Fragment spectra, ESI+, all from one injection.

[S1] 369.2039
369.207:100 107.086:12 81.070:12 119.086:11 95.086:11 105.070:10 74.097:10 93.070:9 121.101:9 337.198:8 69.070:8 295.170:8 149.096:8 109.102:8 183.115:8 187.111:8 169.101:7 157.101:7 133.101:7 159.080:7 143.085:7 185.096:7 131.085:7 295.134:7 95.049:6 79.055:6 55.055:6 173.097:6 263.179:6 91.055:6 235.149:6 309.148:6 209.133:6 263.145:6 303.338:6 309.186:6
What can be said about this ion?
Best ion formula, uncertain: C21H30NaO4+. Elutes at 9.6 min.
Peaks:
- m/z 55.055 C4H7+
- m/z 69.070 C5H9+
- m/z 79.055 C6H7+
- m/z 81.070 C6H9+
- m/z 91.055 C7H7+
- m/z 93.070 C7H9+
- m/z 95.049 C6H7O+
- m/z 95.086 C7H11+
- m/z 105.070 C8H9+
- m/z 107.086 C8H11+
- m/z 109.102 C8H13+
- m/z 119.086 C9H11+
- m/z 121.101 C9H13+
- m/z 131.085 C10H11+
- m/z 133.101 C10H13+
- m/z 149.096 C10H13O+
- m/z 157.101 C12H13+
- m/z 159.080 C11H11O+
- m/z 169.101 C13H13+
- m/z 173.097 C12H13O+
- m/z 185.096 C13H13O+
- m/z 187.111 C13H15O+
- m/z 209.133 C16H17+
- m/z 235.149 C18H19+
- m/z 263.145 C19H19O+
- m/z 295.170 C20H23O2+ (loss of CH7NaO2)
- m/z 309.186 C21H25O2+ (loss of H5NaO2)
- m/z 369.207 C21H30NaO4+ precursor
Chance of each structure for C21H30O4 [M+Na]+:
- Corticosterone, CC12CCC(=O)C=C1CCC1C2C(O)CC2(C)C(C(=O)CO)CCC12 (21%)
- Algestone, CC(=O)C1(O)C(O)CC2C3CCC4=CC(=O)CCC4(C)C3CCC21C (3%)
- none of these (76%)

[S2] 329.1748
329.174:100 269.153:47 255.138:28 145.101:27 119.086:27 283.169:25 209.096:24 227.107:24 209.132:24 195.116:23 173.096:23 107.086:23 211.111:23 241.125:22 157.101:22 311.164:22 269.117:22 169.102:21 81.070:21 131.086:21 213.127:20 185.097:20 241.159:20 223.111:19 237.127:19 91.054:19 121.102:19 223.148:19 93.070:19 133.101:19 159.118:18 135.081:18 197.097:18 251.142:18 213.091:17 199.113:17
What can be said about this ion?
The ion is C20H25O4+. Elutes at 8.2 min.
Peaks:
- m/z 81.070 C6H9+
- m/z 91.054 C7H7+
- m/z 93.070 C7H9+
- m/z 107.086 C8H11+
- m/z 119.086 C9H11+
- m/z 121.102 C9H13+
- m/z 131.086 C10H11+
- m/z 133.101 C10H13+
- m/z 135.081 C9H11O+
- m/z 145.101 C11H13+
- m/z 157.101 C12H13+
- m/z 159.118 C12H15+
- m/z 169.102 C13H13+
- m/z 173.096 C12H13O+
- m/z 185.097 C13H13O+
- m/z 197.097 C14H13O+
- m/z 199.113 C14H15O+
- m/z 209.096 C15H13O+
- m/z 209.132 C16H17+
- m/z 213.091 C14H13O2+
- m/z 227.107 C15H15O2+
- m/z 237.127 C17H17O+ (loss of C3H8O3)
- m/z 241.159 C17H21O+ (loss of C3H4O3)
- m/z 255.138 C17H19O2+ (loss of C3H6O2)
- m/z 311.164 C20H23O3+ (loss of H2O)
- m/z 329.174 C20H25O4+ precursor

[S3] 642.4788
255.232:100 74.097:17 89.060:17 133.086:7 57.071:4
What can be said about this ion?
[M+NH4]+ of C32H64O11; probably CCCCCCCCCCCCCC(=O)OCCOCCOCCOCCOCCOCCOCCOCCOCCO or a near isomer. Likely class: Fatty Acyls. Elutes at 10.6 min.
Peaks:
- m/z 57.071 C4H9+
- m/z 89.060 C4H9O2+
- m/z 133.086 C6H13O3+
- m/z 255.232 C16H31O2+
Chance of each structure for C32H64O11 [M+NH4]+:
- CCCCCCCCCCCCCC(=O)OCCOCCOCCOCCOCCOCCOCCOCCOCCO (71%)
- none of these (29%)

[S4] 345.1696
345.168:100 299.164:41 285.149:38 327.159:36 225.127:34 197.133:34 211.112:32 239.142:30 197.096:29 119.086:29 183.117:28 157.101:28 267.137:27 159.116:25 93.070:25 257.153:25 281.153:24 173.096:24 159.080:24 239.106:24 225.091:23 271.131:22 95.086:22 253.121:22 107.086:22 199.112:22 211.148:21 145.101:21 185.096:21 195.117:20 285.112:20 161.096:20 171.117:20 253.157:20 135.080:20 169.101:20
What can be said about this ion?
The ion is C20H25O5+. Elutes at 7.2 min.
Peaks:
- m/z 93.070 C7H9+
- m/z 95.086 C7H11+
- m/z 107.086 C8H11+
- m/z 119.086 C9H11+
- m/z 135.080 C9H11O+
- m/z 145.101 C11H13+
- m/z 157.101 C12H13+
- m/z 159.080 C11H11O+
- m/z 159.116 C12H15+
- m/z 161.096 C11H13O+
- m/z 169.101 C13H13+
- m/z 171.117 C13H15+
- m/z 173.096 C12H13O+
- m/z 183.117 C14H15+
- m/z 185.096 C13H13O+
- m/z 195.117 C15H15+
- m/z 197.096 C14H13O+
- m/z 197.133 C15H17+
- m/z 199.112 C14H15O+
- m/z 211.112 C15H15O+
- m/z 225.091 C15H13O2+
- m/z 225.127 C16H17O+
- m/z 285.112 C17H17O4+ (loss of C3H8O)
- m/z 285.149 C18H21O3+ (loss of C2H4O2)
- m/z 345.168 C20H25O5+ precursor

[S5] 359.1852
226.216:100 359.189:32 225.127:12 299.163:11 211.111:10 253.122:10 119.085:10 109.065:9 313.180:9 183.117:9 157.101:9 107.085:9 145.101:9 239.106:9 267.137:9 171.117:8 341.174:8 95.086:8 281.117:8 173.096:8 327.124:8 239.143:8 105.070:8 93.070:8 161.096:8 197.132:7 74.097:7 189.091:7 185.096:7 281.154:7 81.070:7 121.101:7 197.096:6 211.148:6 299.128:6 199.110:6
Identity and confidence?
Best ion formula, uncertain: C21H27O5+. Elutes at 7.3 min.

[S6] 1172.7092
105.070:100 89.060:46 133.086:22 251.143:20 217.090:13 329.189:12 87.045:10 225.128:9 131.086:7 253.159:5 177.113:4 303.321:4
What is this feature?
Small ions: 133.086 C6H13O3+, 131.086 C10H11+, 105.070 C8H9+, 89.060 C4H9O2+. Elutes at 10.4 min.

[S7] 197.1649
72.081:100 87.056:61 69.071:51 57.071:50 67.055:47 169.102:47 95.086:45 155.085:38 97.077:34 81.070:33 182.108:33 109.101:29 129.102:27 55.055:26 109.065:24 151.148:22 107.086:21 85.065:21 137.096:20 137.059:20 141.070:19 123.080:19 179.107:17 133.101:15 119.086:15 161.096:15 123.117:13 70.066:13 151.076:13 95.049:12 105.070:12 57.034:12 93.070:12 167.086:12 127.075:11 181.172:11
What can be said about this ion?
Best ion formula, uncertain: C11H21N2O+. This spectrum alone may not be enough to confirm it. Elutes at 9.3 min.
Peaks:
- m/z 55.055 C4H7+
- m/z 57.034 C3H5O+
- m/z 57.071 C4H9+
- m/z 67.055 C5H7+
- m/z 69.071 C5H9+
- m/z 70.066 C4H8N+
- m/z 72.081 C4H10N+
- m/z 81.070 C6H9+
- m/z 85.065 C5H9O+
- m/z 87.056 C3H7N2O+
- m/z 93.070 C7H9+
- m/z 95.049 C6H7O+
- m/z 95.086 C7H11+
- m/z 97.077 C5H9N2+
- m/z 105.070 C8H9+ (loss of C3H12N2O)
- m/z 107.086 C8H11+ (loss of C3H10N2O)
- m/z 109.065 C7H9O+ (loss of C4H12N2)
- m/z 109.101 C8H13+ (loss of C3H8N2O)
- m/z 119.086 C9H11+ (loss of C2H10N2O)
- m/z 123.080 C8H11O+ (loss of C3H10N2)
- m/z 123.117 C9H15+ (loss of C2H6N2O)
- m/z 129.102 C6H13N2O+ (loss of C5H8)
- m/z 133.101 C10H13+ (loss of CH8N2O)
- m/z 137.096 C9H13O+ (loss of C2H8N2)

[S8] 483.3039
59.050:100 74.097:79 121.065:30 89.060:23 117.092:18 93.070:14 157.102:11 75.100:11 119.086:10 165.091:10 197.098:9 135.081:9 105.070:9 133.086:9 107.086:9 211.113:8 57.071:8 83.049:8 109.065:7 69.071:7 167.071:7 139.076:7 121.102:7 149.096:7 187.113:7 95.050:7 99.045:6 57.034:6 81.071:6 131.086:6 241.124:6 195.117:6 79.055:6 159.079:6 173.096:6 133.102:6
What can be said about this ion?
Small ions: 167.071 C9H11O3+, 165.091 C10H13O2+, 157.102 C12H13+, 139.076 C8H11O2+, 135.081 C9H11O+, 133.102 C10H13+, 133.086 C6H13O3+, 131.086 C10H11+, 121.102 C9H13+, 121.065 C8H9O+, 119.086 C9H11+, 117.092 C6H13O2+, 109.065 C7H9O+, 107.086 C8H11+, 105.070 C8H9+, 95.050 C6H7O+, 93.070 C7H9+, 89.060 C4H9O2+, 83.049 C5H7O+, 74.097 C4H12N+. Elutes at 7.0 min.

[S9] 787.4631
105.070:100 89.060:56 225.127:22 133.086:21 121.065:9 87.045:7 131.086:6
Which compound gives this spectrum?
Small ions: 133.086 C6H13O3+, 131.086 C10H11+, 121.065 C8H9O+, 105.070 C8H9+, 89.060 C4H9O2+, 87.045 C4H7O2+. Elutes at 10.1 min.

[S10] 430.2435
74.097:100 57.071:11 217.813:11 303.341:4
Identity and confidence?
Candidate ion formulas, none certain: C21H36NO8+, score 0.36. Small ions: 74.097 C4H12N+. Elutes at 7.0 min.

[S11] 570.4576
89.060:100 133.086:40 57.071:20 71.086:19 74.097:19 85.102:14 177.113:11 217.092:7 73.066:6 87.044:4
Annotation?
Tentatively CCCCCCCCCCCCCOCCOCCOCCOCCOCCOCCOCCOCCO or a related isomer (C29H60O9, [M+NH4]+). Likely class: Organooxygen compounds. Elutes at 10.7 min.
Peaks:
- m/z 57.071 C4H9+
- m/z 71.086 C5H11+
- m/z 73.066 C4H9O+
- m/z 85.102 C6H13+
- m/z 87.044 C4H7O2+
- m/z 89.060 C4H9O2+
- m/z 133.086 C6H13O3+
- m/z 177.113 C8H17O4+
Chance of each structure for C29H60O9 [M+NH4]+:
- CCCCCCCCCCCCCOCCOCCOCCOCCOCCOCCOCCOCCO (41%)
- CC(C)CCCCCCCCCCOCCOCCOCCOCCOCCOCCOCCOCCO (10%)
- none of these (49%)

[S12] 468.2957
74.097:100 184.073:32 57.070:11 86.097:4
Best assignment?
Candidate ion formulas, none certain: C25H42NO7+, score 0.72. Small ions: 74.097 C4H12N+, 57.070 C4H9+. Elutes at 9.0 min.

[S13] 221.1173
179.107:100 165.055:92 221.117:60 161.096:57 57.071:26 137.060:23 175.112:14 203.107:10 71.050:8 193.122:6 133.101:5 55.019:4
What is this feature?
Likely formula C13H16O3 ([M+H]+, ion C13H17O3+). Elutes at 10.0 min.
Peaks:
- m/z 55.019 C3H3O+
- m/z 57.071 C4H9+
- m/z 71.050 C4H7O+
- m/z 133.101 C10H13+ (loss of C3H4O3)
- m/z 137.060 C8H9O2+ (loss of C5H8O)
- m/z 161.096 C11H13O+ (loss of C2H4O2)
- m/z 165.055 C9H9O3+ (loss of C4H8)
- m/z 175.112 C12H15O+ (loss of CH2O2)
- m/z 179.107 C11H15O2+ (loss of C2H2O)
- m/z 193.122 C12H17O2+ (loss of CO)
- m/z 203.107 C13H15O2+ (loss of H2O)
- m/z 221.117 C13H17O3+ precursor

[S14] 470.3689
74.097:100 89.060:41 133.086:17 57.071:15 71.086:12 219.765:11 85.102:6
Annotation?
Small ions: 133.086 C6H13O3+, 89.060 C4H9O2+, 74.097 C4H12N+, 71.086 C5H11+. Elutes at 9.6 min.

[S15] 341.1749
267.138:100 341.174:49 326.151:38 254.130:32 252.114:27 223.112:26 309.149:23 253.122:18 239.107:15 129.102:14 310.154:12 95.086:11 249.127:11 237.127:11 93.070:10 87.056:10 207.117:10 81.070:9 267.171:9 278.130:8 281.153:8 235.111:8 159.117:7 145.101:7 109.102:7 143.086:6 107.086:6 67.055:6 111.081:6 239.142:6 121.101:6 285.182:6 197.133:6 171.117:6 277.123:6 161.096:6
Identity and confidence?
Losses from the precursor: CH4O to 309.149. Small ions: 171.117 C13H15+, 159.117 C12H15+, 145.101 C11H13+, 143.086 C11H11+, 129.102 C6H13N2O+, 121.101 C9H13+, 111.081 C7H11O+, 109.102 C8H13+, 107.086 C8H11+, 95.086 C7H11+, 93.070 C7H9+, 87.056 C3H7N2O+, 81.070 C6H9+. Elutes at 9.5 min.

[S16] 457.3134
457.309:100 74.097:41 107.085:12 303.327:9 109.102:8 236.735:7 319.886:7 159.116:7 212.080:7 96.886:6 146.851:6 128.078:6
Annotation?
Small ions: 109.102 C8H13+, 107.085 C8H11+, 74.097 C4H12N+. Elutes at 10.8 min.

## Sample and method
Source given for the study: environmental samples
MS platform: Q Exactive HF
Preparation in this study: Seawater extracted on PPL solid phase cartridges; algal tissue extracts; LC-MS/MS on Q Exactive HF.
Material: seawater dissolved organic matter
Setting: kelp forest site 2
Water position: Benthos
Extract: PPL solid phase extraction
Title: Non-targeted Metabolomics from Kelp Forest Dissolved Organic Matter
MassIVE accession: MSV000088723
